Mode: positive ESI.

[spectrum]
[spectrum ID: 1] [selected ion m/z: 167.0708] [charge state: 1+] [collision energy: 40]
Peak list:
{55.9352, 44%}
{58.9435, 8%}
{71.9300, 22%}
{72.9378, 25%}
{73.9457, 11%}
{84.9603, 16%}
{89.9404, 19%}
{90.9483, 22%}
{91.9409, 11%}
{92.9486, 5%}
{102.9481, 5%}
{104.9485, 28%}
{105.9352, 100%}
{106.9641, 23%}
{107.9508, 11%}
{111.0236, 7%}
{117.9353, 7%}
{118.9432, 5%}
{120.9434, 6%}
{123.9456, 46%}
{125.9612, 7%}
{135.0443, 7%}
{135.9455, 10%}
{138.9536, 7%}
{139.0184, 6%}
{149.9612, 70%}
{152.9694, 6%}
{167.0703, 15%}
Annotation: Likely inorganic or metal-containing ion. The spectrum may be mixed. Retention time: 60 s.

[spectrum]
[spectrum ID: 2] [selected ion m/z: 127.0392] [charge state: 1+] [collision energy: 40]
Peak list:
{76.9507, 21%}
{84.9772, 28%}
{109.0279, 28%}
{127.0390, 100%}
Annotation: Ion formula C6H7O3+; adduct and structure open. Retention time: 60 s.

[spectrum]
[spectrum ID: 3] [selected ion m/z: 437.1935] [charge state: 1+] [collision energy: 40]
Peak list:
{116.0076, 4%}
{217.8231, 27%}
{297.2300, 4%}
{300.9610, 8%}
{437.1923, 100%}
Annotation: Best ion formula, uncertain: C24H30NaO6+. This ion alone may not settle the call. Retention time: 59 s.

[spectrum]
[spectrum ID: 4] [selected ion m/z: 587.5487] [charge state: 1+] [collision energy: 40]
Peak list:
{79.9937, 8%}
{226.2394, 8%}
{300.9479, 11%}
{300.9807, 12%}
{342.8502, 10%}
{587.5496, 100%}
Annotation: Best ion formula, uncertain: C36H72N2NaO2+. This ion alone may not settle the call. Retention time: 58 s.

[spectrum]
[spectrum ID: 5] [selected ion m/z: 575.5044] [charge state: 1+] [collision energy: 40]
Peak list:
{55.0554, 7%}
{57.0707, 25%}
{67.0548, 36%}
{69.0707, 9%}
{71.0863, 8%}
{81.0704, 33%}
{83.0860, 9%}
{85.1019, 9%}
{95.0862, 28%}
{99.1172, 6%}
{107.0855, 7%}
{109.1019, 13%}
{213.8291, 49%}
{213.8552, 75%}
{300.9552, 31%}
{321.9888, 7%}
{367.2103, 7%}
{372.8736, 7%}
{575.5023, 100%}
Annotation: Ion formula C37H67O4+; adduct and structure open. This scan alone may not settle the call. Retention time: 60 s.
Assigned peaks: m/z 55.0554 C4H7+; m/z 57.0707 C4H9+; m/z 67.0548 C5H7+; m/z 69.0707 C5H9+; m/z 71.0863 C5H11+; m/z 81.0704 C6H9+; m/z 83.0860 C6H11+; m/z 85.1019 C6H13+; m/z 95.0862 C7H11+; m/z 99.1172 C7H15+; m/z 107.0855 C8H11+; m/z 109.1019 C8H13+; m/z 575.5023 C37H67O4+ (precursor)

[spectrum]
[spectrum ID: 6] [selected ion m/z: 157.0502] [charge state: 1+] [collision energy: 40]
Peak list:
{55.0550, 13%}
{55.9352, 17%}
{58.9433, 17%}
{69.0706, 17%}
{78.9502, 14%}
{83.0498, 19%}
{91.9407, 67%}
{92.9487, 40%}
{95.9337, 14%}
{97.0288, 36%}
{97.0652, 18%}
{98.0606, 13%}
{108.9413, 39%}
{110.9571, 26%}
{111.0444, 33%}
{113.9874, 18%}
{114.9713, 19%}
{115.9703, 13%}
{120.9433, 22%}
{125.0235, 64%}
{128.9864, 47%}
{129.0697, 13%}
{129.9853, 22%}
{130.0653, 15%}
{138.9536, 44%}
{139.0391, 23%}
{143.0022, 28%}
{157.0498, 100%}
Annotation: Best ion formula, uncertain: C7H9O4+. This ion alone may not settle the call. Much of the strong signal is not assigned to this ion. The spectrum may be mixed. Retention time: 58 s.

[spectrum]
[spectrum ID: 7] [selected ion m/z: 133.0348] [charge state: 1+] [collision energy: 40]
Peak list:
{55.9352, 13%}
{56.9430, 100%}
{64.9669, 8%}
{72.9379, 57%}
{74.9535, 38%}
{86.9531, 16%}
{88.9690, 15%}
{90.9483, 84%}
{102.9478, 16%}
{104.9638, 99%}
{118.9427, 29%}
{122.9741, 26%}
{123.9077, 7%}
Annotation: Likely inorganic or metal-containing ion. The spectrum may be mixed. Retention time: 60 s.

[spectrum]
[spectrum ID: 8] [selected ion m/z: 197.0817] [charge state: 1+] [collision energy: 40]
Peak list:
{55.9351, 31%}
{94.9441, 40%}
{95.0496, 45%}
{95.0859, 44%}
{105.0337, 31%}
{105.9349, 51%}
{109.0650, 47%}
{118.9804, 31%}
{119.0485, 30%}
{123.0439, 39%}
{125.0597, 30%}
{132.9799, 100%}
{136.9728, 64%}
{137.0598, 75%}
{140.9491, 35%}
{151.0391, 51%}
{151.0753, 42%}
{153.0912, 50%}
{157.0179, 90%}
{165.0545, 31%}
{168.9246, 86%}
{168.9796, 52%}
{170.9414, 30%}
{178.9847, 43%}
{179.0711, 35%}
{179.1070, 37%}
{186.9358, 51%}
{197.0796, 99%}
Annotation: Losses from the precursor: H2O to 179.0711, CO2 to 153.0912, C2H6O to 151.0391, C2H4O2 to 137.0598. Small ions: 109.0650 C7H9O+, 95.0859 C7H11+, 95.0496 C6H7O+. Formula: undetermined. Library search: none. The spectrum may be mixed. Retention time: 60 s.

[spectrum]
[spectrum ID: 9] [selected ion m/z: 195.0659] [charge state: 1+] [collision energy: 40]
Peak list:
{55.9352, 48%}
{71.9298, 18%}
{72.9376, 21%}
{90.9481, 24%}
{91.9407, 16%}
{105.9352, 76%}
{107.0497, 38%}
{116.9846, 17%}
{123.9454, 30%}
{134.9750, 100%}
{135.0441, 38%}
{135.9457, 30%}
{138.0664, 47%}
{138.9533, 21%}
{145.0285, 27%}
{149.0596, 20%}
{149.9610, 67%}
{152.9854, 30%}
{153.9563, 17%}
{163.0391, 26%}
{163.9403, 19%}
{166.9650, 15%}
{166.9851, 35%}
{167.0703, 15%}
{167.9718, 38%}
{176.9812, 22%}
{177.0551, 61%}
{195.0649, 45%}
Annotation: Losses from the precursor: H2O to 177.0551, C2H4O2 to 135.0441. Small ions: 138.0664 C6H8N3O+, 107.0497 C7H7O+. Formula: undetermined. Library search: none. The spectrum may be mixed. Retention time: 59 s.

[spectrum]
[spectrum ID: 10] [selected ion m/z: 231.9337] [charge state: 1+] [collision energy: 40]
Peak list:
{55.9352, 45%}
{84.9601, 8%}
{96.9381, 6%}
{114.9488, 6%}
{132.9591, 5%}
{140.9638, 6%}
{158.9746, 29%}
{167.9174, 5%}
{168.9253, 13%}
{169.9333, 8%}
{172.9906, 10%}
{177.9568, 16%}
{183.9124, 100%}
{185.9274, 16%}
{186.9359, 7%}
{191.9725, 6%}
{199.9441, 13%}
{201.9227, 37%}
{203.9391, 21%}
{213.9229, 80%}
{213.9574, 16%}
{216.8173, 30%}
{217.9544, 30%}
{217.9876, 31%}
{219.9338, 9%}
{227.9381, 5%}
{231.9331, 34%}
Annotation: Likely inorganic or metal-containing ion. The spectrum may be mixed. Retention time: 59 s.

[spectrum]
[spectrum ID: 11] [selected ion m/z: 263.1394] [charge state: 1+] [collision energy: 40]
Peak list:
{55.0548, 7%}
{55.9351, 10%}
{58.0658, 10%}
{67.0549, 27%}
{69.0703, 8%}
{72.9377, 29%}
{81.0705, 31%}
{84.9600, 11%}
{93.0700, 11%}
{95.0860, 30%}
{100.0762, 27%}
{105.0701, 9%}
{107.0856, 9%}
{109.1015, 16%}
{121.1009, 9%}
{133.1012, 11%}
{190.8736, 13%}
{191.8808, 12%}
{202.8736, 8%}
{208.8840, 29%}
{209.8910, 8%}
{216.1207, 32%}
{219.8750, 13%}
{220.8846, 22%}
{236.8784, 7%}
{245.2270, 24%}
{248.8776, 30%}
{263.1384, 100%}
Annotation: Best ion formula, uncertain: C14H19N2O3+. This spectrum alone may not be enough to confirm it. The spectrum may be mixed. Retention time: 59 s.

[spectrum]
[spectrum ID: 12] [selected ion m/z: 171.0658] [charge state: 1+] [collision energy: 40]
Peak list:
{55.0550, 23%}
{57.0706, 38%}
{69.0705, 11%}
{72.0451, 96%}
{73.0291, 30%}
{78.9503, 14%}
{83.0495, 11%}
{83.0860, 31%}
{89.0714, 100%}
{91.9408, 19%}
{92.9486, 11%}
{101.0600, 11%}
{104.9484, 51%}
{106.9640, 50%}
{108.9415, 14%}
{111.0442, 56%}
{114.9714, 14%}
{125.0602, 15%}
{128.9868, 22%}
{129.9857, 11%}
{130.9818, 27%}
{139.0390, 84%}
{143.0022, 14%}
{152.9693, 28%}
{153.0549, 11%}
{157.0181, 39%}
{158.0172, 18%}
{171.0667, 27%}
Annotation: Best ion formula, uncertain: C8H11O4+. This ion alone may not settle the call. The spectrum may be mixed. Retention time: 59 s.

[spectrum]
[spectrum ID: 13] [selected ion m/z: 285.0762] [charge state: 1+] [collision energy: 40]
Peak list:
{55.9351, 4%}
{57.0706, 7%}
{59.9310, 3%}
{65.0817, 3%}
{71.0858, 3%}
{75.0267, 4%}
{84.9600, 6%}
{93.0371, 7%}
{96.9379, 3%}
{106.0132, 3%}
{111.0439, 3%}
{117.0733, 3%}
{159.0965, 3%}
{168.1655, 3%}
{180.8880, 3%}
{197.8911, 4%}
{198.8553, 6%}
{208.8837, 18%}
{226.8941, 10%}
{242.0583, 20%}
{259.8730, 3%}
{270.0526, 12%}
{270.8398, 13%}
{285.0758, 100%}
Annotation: Tentatively Genkwanin, COc1cc(O)c2c(=O)cc(-c3ccc(O)cc3)oc2c1 or a related isomer (C16H12O5, [M+H]+). The spectrum may be mixed. Retention time: 61 s.

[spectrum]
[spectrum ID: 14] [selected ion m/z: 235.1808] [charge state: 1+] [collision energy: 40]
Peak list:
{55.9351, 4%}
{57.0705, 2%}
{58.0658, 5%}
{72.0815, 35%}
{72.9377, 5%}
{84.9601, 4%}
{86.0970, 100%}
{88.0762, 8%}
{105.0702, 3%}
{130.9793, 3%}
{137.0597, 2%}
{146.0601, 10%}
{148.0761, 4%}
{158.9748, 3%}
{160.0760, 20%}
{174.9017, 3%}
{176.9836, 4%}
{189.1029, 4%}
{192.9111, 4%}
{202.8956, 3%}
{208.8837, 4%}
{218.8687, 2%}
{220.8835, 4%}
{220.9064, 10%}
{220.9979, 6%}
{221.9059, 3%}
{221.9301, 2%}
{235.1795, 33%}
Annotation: Ion C14H23N2O+, likely [M+H]+ of C14H22N2O; structure open. Class: Carboxylic acids and derivatives. The spectrum may be mixed. Retention time: 58 s.
Assigned peaks: m/z 58.0658 C3H8N+; m/z 72.0815 C4H10N+; m/z 86.0970 C5H12N+; m/z 88.0762 C4H10NO+; m/z 235.1795 C14H23N2O+ (precursor)

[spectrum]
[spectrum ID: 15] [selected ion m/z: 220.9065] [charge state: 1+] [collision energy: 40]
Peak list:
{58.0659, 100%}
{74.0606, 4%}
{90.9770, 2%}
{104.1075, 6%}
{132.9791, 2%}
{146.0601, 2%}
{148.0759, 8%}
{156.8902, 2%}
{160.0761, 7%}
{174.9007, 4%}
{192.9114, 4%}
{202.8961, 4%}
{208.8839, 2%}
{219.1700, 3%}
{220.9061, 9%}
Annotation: Formula: undetermined. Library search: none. The spectrum may be mixed. Retention time: 60 s.

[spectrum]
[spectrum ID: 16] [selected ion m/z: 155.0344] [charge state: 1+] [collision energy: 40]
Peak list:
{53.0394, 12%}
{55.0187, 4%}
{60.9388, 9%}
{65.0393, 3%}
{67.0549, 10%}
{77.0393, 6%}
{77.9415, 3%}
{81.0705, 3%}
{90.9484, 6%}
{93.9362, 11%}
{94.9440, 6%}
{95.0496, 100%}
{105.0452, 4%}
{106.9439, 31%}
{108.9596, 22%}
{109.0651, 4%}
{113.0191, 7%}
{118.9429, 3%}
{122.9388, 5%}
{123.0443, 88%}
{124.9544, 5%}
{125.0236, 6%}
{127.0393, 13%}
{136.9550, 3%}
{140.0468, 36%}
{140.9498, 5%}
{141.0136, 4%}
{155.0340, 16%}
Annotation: Ion C7H7O4+, likely [M+H]+ of C7H6O4; structure open. The spectrum may be mixed. Retention time: 59 s.

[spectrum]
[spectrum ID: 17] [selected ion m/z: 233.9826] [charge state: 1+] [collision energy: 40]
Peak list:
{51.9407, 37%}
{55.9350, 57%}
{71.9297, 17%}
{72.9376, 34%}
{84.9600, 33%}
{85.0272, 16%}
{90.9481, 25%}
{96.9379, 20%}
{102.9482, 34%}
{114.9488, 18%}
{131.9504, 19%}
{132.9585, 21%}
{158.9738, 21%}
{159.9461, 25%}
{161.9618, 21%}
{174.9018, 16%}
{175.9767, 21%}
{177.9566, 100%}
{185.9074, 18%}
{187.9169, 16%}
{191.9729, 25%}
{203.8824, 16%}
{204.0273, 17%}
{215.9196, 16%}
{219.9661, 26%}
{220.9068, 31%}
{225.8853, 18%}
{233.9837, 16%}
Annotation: Likely inorganic or metal-containing ion. The spectrum may be mixed. Retention time: 58 s.

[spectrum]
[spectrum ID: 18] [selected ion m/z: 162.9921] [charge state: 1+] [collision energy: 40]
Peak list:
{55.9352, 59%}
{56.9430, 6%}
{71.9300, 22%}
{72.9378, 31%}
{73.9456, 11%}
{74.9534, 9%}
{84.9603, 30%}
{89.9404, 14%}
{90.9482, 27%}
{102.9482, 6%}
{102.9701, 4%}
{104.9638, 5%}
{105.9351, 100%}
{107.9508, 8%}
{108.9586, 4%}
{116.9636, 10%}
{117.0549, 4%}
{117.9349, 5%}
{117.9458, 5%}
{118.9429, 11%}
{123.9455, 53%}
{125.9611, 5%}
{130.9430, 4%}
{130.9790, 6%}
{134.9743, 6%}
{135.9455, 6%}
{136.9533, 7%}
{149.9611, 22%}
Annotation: Likely inorganic or metal-containing ion. The spectrum may be mixed. Retention time: 58 s.

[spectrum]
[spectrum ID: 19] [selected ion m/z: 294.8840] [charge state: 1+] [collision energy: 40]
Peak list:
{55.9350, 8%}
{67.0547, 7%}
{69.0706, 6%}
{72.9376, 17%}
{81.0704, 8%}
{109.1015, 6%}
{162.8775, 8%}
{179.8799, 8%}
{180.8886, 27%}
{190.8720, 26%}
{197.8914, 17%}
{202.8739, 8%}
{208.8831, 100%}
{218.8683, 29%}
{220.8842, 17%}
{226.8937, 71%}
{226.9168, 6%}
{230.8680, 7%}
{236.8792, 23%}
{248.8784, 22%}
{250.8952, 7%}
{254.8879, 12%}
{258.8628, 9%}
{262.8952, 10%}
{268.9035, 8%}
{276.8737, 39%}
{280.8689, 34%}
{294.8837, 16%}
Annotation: Likely inorganic or metal-containing ion. The spectrum may be mixed. Retention time: 60 s.

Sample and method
Organism: Triticum aestivum
Acquired on: Thermo Q Exactive HF-X Orbitrap
Strain: Zhoumai 22
Method: positive polarity, C18
Material: grain
Extract: 80% methanol
Run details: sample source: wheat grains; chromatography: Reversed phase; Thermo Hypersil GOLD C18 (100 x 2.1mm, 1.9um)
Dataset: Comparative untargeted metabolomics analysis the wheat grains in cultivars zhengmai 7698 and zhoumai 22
